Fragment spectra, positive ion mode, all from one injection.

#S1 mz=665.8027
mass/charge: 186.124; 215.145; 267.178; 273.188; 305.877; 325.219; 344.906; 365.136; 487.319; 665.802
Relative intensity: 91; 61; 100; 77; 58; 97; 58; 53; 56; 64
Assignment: Likely inorganic or metal-containing ion. This scan alone may not settle the call. Retention 9.9 min.

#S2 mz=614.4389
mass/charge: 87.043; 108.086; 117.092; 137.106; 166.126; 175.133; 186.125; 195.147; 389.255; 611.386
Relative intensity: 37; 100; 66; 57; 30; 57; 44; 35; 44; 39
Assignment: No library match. Formula: undetermined. Low-mass fragments fit 137.106 C8H13N2+, 117.092 C6H13O2+. Retention 9.6 min.

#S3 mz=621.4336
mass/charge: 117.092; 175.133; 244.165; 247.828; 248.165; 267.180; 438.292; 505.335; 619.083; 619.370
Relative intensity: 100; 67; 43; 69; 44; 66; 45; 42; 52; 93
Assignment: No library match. Formula: undetermined. Low-mass fragments fit 117.092 C6H13O2+. Retention 9.5 min.

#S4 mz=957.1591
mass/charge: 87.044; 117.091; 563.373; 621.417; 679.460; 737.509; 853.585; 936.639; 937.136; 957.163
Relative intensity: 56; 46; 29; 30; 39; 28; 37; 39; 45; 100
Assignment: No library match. Formula: undetermined. Low-mass fragments fit 117.091 C6H13O2+, 87.044 C4H7O2+. Retention 9.9 min.

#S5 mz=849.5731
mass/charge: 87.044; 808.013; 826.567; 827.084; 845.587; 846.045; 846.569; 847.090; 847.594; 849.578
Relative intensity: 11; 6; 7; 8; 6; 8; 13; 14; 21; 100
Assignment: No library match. Formula: undetermined. Low-mass fragments fit 87.044 C4H7O2+. Retention 9.8 min.

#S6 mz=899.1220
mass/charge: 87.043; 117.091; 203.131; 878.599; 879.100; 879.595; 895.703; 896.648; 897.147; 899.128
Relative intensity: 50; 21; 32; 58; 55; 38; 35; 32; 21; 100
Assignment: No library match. Formula: undetermined. Low-mass fragments fit 117.091 C6H13O2+, 87.043 C4H7O2+. Retention 9.5 min.

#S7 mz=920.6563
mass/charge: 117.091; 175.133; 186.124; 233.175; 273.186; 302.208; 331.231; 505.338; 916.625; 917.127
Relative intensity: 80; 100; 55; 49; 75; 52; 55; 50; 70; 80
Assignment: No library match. Formula: undetermined. Retention 9.5 min.

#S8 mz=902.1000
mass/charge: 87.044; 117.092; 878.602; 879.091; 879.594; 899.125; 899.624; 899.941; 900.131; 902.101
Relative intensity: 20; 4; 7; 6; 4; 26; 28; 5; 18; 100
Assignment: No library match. Formula: undetermined. Low-mass fragments fit 117.092 C6H13O2+, 87.044 C4H7O2+. Retention 9.5 min.

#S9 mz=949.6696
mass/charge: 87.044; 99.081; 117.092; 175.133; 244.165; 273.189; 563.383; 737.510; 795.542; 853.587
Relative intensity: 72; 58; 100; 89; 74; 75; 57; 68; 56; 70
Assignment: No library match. Formula: undetermined. Low-mass fragments fit 99.081 C6H11O+, 87.044 C4H7O2+. Retention 9.8 min.

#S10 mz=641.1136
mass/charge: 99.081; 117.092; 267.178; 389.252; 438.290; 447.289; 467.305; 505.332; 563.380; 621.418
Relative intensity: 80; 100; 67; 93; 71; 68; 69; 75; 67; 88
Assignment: Best ion formula, uncertain: C30H25O16+. This scan alone may not settle the call. Much of the strong signal is not assigned to this ion. Retention 9.7 min.

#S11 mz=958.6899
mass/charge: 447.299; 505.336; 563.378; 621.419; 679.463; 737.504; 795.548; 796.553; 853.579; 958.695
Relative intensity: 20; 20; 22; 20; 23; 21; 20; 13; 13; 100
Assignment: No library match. Formula: undetermined. Retention 9.7 min.

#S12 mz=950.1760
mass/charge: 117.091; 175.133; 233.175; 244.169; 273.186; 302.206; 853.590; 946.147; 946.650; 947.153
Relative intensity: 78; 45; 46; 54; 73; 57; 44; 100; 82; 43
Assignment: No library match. Formula: undetermined. Low-mass fragments fit 117.091 C6H13O2+. Retention 9.7 min.

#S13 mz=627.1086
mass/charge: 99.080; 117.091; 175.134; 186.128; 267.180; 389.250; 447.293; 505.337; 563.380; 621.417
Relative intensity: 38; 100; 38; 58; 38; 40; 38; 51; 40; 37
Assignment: Best ion formula, uncertain: C20H29N4O15P2+. Much of the strong signal is not assigned to this ion. Retention 9.5 min.

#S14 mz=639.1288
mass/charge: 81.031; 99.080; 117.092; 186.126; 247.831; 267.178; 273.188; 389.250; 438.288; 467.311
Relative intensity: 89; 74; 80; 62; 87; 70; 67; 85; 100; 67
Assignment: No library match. Formula: undetermined. Low-mass fragments fit 99.080 C6H11O+. Retention 9.8 min.

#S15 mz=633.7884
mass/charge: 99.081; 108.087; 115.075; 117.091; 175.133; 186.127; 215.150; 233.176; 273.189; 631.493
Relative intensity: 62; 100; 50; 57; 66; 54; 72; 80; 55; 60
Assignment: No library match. Formula: undetermined. Low-mass fragments fit 117.091 C6H13O2+, 99.081 C6H11O+. Retention 9.8 min.

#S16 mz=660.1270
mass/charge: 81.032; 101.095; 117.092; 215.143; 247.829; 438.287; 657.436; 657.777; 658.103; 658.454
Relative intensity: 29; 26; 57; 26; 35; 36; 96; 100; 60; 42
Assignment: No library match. Formula: undetermined. Low-mass fragments fit 117.092 C6H13O2+. Retention 9.9 min.

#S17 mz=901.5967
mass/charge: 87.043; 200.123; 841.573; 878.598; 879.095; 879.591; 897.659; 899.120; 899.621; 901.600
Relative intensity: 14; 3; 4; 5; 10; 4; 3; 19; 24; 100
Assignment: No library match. Formula: undetermined. Mass differences fit C2H4O2 to 841.573. Low-mass fragments fit 87.043 C4H7O2+. Retention 9.5 min.

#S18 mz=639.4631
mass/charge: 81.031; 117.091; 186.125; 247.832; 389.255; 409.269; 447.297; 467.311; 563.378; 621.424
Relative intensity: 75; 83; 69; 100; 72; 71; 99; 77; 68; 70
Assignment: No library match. Formula: undetermined. Low-mass fragments fit 117.091 C6H13O2+. Retention 9.8 min.

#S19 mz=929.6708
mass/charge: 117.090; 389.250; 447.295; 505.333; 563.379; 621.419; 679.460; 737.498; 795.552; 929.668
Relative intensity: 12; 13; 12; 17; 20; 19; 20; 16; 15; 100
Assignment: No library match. Formula: undetermined. Retention 9.5 min.

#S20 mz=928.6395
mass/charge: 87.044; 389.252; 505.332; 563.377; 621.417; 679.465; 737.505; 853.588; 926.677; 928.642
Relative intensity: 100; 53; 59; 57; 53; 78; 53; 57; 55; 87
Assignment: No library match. Formula: undetermined. Low-mass fragments fit 87.044 C4H7O2+. Retention 9.6 min.

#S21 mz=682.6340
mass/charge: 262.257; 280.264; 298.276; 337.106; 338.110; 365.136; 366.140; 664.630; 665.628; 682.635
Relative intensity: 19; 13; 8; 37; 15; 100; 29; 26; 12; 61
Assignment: The ion is C42H84NO5+. Retention 9.7 min.

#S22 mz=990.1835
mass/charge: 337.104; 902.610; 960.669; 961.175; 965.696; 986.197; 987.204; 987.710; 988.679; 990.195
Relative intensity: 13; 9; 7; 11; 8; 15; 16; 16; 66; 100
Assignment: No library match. Formula: undetermined. Retention 9.8 min.

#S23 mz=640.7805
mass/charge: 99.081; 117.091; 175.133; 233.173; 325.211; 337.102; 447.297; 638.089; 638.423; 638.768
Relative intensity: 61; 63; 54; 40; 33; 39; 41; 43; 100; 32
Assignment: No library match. Formula: undetermined. Low-mass fragments fit 117.091 C6H13O2+, 99.081 C6H11O+. Retention 9.7 min.

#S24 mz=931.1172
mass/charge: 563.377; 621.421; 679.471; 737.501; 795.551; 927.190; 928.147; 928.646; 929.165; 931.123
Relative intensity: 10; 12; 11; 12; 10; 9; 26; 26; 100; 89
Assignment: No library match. Formula: undetermined. Retention 9.6 min.

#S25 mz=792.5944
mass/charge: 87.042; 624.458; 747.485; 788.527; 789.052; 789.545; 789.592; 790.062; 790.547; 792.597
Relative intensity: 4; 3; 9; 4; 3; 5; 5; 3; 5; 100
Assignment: Best ion formula, uncertain: C44H83NNaO9+. This ion alone may not settle the call. Retention 9.6 min.

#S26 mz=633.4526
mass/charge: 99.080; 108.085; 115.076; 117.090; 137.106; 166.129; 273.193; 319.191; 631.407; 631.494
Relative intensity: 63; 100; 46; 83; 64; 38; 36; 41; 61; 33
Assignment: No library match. Formula: undetermined. Low-mass fragments fit 137.106 C8H13N2+, 115.076 C6H11O2+. Retention 9.8 min.

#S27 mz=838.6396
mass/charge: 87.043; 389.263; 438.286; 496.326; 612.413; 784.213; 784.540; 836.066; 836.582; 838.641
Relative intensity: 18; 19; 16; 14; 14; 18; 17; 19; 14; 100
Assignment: Best ion formula, uncertain: C46H89NNaO10+. This ion alone may not settle the call. Retention 9.9 min.

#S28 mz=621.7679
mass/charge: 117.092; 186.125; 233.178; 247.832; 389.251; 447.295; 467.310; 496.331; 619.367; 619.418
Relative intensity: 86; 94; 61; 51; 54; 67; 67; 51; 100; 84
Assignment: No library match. Formula: undetermined. Low-mass fragments fit 117.092 C6H13O2+. Retention 9.5 min.

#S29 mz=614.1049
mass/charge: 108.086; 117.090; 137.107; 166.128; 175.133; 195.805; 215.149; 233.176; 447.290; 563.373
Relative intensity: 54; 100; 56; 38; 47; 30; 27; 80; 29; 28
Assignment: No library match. Formula: undetermined. Low-mass fragments fit 137.107 C8H13N2+. Retention 9.6 min.

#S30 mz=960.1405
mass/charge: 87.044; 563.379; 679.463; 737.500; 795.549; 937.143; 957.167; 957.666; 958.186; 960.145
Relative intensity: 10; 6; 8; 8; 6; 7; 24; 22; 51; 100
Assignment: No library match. Formula: undetermined. Low-mass fragments fit 87.044 C4H7O2+. Retention 9.8 min.

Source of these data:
Organism or sample type: Homo sapiens
Acquired on: maXis
This injection: material: feces
Title: Danone fermentation study
Repository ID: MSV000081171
